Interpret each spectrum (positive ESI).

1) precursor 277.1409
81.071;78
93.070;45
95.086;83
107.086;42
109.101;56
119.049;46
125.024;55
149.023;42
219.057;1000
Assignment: Ion formula C14H22NaO4+; adduct and structure open. This ion alone may not settle the call. Some main peaks are unassigned, so the spectrum may be mixed. RT 10.6 min.

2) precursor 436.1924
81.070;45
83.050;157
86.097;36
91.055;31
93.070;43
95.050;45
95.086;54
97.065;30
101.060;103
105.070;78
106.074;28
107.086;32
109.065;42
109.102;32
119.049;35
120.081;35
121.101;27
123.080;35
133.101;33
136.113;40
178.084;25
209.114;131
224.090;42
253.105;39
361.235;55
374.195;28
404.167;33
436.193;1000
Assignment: Mass differences fit CH4O to 404.167. Fragments with one fitting formula: 136.113 C9H14N+, 133.101 C10H13+, 123.080 C8H11O+, 121.101 C9H13+, 120.081 C8H10N+, 119.049 C8H7O+, 109.102 C8H13+, 109.065 C7H9O+, 107.086 C8H11+, 105.070 C8H9+, 101.060 C5H9O2+, 97.065 C6H9O+, 95.086 C7H11+, 95.050 C6H7O+, 93.070 C7H9+, 91.055 C7H7+, 86.097 C5H12N+, 81.070 C6H9+. RT 10.6 min.

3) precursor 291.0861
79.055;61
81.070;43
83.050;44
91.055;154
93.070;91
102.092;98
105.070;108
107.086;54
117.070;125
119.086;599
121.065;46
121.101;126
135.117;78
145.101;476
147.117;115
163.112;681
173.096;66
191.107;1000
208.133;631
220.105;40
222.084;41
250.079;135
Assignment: Fragments with one fitting formula: 173.096 C12H13O+, 145.101 C11H13+, 121.101 C9H13+, 119.086 C9H11+, 117.070 C9H9+, 107.086 C8H11+, 105.070 C8H9+, 102.092 C5H12NO+, 93.070 C7H9+, 91.055 C7H7+, 79.055 C6H7+. RT 10.6 min.

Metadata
Organisms in the study include: Fungi, Bacteria, Eukaryota
Preparation in this study: Sediment extracts analysed by UHPLC coupled to Q Exactive Orbitrap mass spectrometer.
Material: ocean sediment
Method: UHPLC Q Exactive Orbitrap
Title: Ocean Sediments
Accession: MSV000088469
